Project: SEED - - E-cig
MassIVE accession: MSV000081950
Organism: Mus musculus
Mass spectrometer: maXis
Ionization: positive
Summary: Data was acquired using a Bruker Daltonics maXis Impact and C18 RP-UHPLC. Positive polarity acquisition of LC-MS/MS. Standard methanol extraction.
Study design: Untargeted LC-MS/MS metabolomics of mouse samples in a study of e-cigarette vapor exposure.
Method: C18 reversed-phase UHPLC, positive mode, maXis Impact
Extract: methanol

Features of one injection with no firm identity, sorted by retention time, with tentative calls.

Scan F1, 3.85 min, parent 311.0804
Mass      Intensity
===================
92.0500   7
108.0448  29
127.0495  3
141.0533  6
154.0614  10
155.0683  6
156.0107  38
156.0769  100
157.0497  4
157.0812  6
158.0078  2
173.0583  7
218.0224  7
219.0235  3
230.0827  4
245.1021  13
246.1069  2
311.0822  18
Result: [M+H]+ of C12H14N4O4S, probably Sulfadimethoxine, COc1cc(NS(=O)(=O)c2ccc(N)cc2)nc(OC)n1. Likely class: Benzene and substituted derivatives.
Peak formulas, by exact mass: 311.0822: C12H15N4O4S+ precursor; 245.1021: C12H13N4O2+ (loss of H2O2S); 218.0224: C6H8N3O4S+ (*S(=O)(=O)Nc1cc(OC)nc(OC)n1); 156.0769: C6H10N3O2+ (*Nc1cc(OC)nc(OC)n1); 156.0107: C6H6NO2S+ (*S(=O)(=O)c1ccc(N)cc1); 154.0614: C6H8N3O2+ (*Nc1cc(OC)nc(OC)n1); 108.0448: C6H6NO+; 92.0500: C6H6N+ (*c1ccc(N)cc1)
Candidates for C12H14N4O4S [M+H]+, with the chance of each: Sulfadimethoxine, COc1cc(NS(=O)(=O)c2ccc(N)cc2)nc(OC)n1, p=79%; sulphamoprine, COc1cc(OC)nc(NS(=O)(=O)c2ccc(N)cc2)n1, p=9%; Sulfadoxine, COc1ncnc(NS(=O)(=O)c2ccc(N)cc2)c1OC, p=5%; other, p=7%

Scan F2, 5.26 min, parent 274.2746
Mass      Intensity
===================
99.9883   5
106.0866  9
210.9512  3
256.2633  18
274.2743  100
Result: The ion is C16H36NO2+.
Peak formulas, by exact mass: 274.2743: C16H36NO2+ precursor; 256.2633: C16H34NO+ (loss of H2O); 106.0866: C4H12NO2+
Candidates, with the chance of each: Palmitic acid, CCCCCCCCCCCCCCCC(=O)O as [M+NH4]+, p=30%; Lauryldiethanolamine, CCCCCCCCCCCCN(CCO)CCO as [M+H]+, p=4%; other, p=66%

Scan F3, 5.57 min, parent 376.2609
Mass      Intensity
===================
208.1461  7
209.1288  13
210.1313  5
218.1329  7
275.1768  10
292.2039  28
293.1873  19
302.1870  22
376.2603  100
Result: Tentatively CC(C)(C)C(=O)Nc1cc(NC(=O)C(C)(C)C)cc(NC(=O)C(C)(C)C)c1 (C21H33N3O3, [M+H]+). Likely class: Benzene and substituted derivatives.
Peak formulas, by exact mass: 376.2603: C21H34N3O3+ precursor; 302.1870: C17H24N3O2+ (loss of C4H10O); 293.1873: C16H25N2O3+ (loss of C5H9N); 275.1768: C16H23N2O2+; 209.1288: C11H17N2O2+
Candidates for C21H33N3O3 [M+H]+, with the chance of each: CC(C)(C)C(=O)Nc1cc(NC(=O)C(C)(C)C)cc(NC(=O)C(C)(C)C)c1, p=70%; other, p=30%
